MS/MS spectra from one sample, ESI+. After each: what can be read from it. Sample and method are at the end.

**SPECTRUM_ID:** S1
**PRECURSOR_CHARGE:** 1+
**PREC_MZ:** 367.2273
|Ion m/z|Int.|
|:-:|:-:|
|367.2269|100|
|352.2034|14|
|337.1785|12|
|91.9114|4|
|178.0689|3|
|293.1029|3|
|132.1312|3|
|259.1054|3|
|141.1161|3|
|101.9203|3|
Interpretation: Tentatively Drospirenone, CC12CCC(=O)C=C1C1CC1C1C2CCC2(C)C1C1CC1C21CCC(=O)O1 (C24H30O3, [M+H]+). Retention 7.9 min.
Ranked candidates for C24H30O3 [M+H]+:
  Drospirenone, CC12CCC(=O)C=C1C1CC1C1C2CCC2(C)C1C1CC1C21CCC(=O)O1 51%
  something else 49%
Annotated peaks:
  337.1785: C22H25O3+ (loss of C2H6)
  352.2034: C23H28O3+•
  367.2269: C24H31O3+ (precursor)

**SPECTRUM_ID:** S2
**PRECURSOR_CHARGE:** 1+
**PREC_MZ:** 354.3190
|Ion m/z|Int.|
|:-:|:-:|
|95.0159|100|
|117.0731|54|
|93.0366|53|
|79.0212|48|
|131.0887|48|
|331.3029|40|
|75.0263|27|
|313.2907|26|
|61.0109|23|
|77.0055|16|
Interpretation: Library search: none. Formula: undetermined. Retention 8.0 min.

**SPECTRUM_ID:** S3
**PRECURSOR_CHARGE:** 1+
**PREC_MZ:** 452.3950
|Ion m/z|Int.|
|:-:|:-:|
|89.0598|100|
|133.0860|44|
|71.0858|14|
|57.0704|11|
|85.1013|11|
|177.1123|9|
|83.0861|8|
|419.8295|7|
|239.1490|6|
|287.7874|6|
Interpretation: [M+NH4]+ of C24H50O6; a weak lead is CCCCCCCCCCCCCCOCCOCCOCCOCCOCCO or something close to it. Likely class: Organooxygen compounds. Retention 7.9 min.
Ranked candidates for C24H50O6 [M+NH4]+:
  CCCCCCCCCCCCCCOCCOCCOCCOCCOCCO 52%
  something else 48%
Annotated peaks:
  57.0704: C4H9+
  71.0858: C5H11+
  83.0861: C6H11+
  85.1013: C6H13+
  239.1490: C10H23O6+

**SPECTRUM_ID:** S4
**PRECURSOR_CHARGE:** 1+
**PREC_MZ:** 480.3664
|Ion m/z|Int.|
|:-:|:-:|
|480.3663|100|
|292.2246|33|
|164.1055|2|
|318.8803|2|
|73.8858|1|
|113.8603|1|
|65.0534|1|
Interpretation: Best ion formula, uncertain: C26H51NNaO5+. Retention 7.4 min.
Annotated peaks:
  164.1055: C8H15NNaO+
  292.2246: C16H31NNaO2+ (loss of C10H20O3)
  480.3663: C26H51NNaO5+ (precursor)

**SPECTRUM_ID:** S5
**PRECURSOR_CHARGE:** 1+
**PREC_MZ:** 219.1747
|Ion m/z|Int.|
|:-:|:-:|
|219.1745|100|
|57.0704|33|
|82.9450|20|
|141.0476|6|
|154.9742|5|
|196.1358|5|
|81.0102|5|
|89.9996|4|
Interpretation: Best ion formula, uncertain: C15H23O+. The call may need more than this one scan. Retention 7.6 min.

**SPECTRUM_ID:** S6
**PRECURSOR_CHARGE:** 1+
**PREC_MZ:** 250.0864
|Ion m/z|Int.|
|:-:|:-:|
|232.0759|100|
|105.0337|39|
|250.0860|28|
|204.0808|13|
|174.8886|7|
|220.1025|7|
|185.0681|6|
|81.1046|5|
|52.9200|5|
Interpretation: Tentatively 2-Cyano-3,3-diphenylacrylic acid, N#CC(C(=O)O)=C(c1ccccc1)c1ccccc1 (C16H11NO2, [M+H]+). Retention 7.9 min.
Ranked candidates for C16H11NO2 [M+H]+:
  2-Cyano-3,3-diphenylacrylic acid, N#CC(C(=O)O)=C(c1ccccc1)c1ccccc1 66%
  something else 34%
Annotated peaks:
  105.0337: C7H5O+ (loss of C9H7NO)
  204.0808: C15H10N+ (loss of CH2O2)
  232.0759: C16H10NO+ (loss of H2O)
  250.0860: C16H12NO2+ (precursor)

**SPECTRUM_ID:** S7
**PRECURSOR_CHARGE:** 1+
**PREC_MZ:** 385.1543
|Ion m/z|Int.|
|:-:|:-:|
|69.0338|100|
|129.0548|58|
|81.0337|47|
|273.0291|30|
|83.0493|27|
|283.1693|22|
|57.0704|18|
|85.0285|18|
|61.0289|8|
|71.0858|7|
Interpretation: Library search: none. Ranked ion formulas (unconfirmed): C24H21N2O3+ (83% of fragment height); C20H27NaO4P+ (92% of fragment height). Fragments with one fitting formula: 129.0548 C6H9O3+, 85.0285 C4H5O2+, 83.0493 C5H7O+, 81.0337 C5H5O+, 71.0858 C5H11+, 69.0338 C4H5O+, 61.0289 C2H5O2+, 57.0704 C4H9+. Retention 7.5 min.

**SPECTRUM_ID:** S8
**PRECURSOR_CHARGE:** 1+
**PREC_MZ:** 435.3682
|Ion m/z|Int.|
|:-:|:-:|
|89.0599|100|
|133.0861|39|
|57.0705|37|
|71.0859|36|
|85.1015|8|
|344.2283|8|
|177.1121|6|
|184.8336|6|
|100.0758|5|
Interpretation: [M+H]+ of C24H50O6; a weak lead is CCCCCCCCCCCCCCOCCOCCOCCOCCOCCO or something close to it. Likely class: Organooxygen compounds. Retention 7.9 min.
Ranked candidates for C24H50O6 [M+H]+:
  CCCCCCCCCCCCCCOCCOCCOCCOCCOCCO 52%
  something else 48%
Annotated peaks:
  57.0705: C4H9+
  71.0859: C5H11+
  85.1015: C6H13+

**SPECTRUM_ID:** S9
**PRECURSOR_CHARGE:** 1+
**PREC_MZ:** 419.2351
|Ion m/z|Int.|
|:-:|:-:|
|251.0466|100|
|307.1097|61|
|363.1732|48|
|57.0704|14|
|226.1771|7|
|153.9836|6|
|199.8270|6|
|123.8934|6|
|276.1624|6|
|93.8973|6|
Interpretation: [M+H]+ of C24H35O4P; a weak lead is CC(C)(C)c1ccc(OP(=O)(O)Oc2ccccc2C(C)(C)C)c(C(C)(C)C)c1 or something close to it. Retention 7.9 min.
Ranked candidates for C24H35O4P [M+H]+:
  CC(C)(C)c1ccc(OP(=O)(O)Oc2ccccc2C(C)(C)C)c(C(C)(C)C)c1 22%
  CC(C)(C)c1ccc(OP(=O)(O)Oc2ccc(C(C)(C)C)cc2C(C)(C)C)cc1 (in silico) 5%
  something else 73%
Annotated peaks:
  57.0704: C4H9+
  251.0466: C12H12O4P+ (loss of C12H24)
  307.1097: C16H20O4P+ (loss of C8H16)
  363.1732: C20H28O4P+ (loss of C4H8)

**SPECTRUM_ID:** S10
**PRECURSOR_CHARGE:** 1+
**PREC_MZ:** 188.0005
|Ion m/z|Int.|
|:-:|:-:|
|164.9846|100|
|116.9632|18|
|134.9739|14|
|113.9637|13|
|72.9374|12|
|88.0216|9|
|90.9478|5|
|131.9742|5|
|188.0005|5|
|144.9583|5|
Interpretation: Reads as inorganic or metal-containing ion. Retention 7.8 min.

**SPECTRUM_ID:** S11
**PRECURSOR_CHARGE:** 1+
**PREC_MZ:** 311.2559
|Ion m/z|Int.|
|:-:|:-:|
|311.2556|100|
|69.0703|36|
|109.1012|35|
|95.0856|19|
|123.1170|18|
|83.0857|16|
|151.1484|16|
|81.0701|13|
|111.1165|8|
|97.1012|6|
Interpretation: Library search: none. Formula: undetermined. Fragments with one fitting formula: 111.1165 C8H15+, 109.1012 C8H13+, 97.1012 C7H13+, 95.0856 C7H11+, 83.0857 C6H11+, 81.0701 C6H9+, 69.0703 C5H9+. Retention 7.6 min.

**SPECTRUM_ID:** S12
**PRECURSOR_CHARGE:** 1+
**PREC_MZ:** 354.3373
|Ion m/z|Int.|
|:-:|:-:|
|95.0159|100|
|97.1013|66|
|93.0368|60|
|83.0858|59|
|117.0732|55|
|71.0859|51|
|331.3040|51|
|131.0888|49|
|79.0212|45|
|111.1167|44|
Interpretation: Best ion formula, uncertain: C22H44NO2+. Retention 7.9 min.
Annotated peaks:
  71.0859: C5H11+
  83.0858: C6H11+
  97.1013: C7H13+
  111.1167: C8H15+

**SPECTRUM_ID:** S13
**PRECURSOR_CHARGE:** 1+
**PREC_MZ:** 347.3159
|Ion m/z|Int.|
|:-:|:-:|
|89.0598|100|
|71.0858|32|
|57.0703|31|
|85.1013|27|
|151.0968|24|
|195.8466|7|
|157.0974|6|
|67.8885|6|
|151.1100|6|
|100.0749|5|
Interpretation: [M+H]+ of C20H42O4; a weak lead is 2-[2-(2-tetradecoxyethoxy)ethoxy]ethanol, CCCCCCCCCCCCCCOCCOCCOCCO or something close to it. Retention 7.9 min.
Ranked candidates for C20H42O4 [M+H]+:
  2-[2-(2-tetradecoxyethoxy)ethoxy]ethanol, CCCCCCCCCCCCCCOCCOCCOCCO 70%
  something else 30%
Annotated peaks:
  57.0703: C4H9+
  71.0858: C5H11+
  85.1013: C6H13+
  151.0968: C6H15O4+ (loss of C14H28)

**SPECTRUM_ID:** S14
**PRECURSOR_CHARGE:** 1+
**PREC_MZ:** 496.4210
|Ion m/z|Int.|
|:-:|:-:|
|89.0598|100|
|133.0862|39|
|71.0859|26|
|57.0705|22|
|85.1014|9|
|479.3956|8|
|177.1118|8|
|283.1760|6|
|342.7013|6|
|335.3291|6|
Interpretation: [M+NH4]+ of C26H54O7; a weak lead is 3,6,9,12,15,18-Hexaoxadotriacontan-1-ol, CCCCCCCCCCCCCCOCCOCCOCCOCCOCCOCCO or something close to it. Likely class: Organooxygen compounds. Retention 7.9 min.
Ranked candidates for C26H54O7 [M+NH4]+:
  3,6,9,12,15,18-Hexaoxadotriacontan-1-ol, CCCCCCCCCCCCCCOCCOCCOCCOCCOCCOCCO 58%
  something else 42%
Annotated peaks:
  57.0705: C4H9+
  71.0859: C5H11+
  85.1014: C6H13+
  283.1760: C12H27O7+
  479.3956: C26H55O7+ (loss of NH3)

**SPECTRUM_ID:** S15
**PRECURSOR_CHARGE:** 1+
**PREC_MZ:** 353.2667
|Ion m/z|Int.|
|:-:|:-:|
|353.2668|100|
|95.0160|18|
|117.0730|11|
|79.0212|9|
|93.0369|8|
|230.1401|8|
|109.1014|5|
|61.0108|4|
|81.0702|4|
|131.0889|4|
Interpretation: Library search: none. Formula: undetermined. Fragments with one fitting formula: 109.1014 C8H13+, 81.0702 C6H9+. Retention 7.7 min.

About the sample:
MS platform: Q Exactive
Run type: blank
Method: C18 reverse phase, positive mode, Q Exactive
Dataset: ONR Primary - plasma
Tags: GNPS, sleep, metabolomics
Accession: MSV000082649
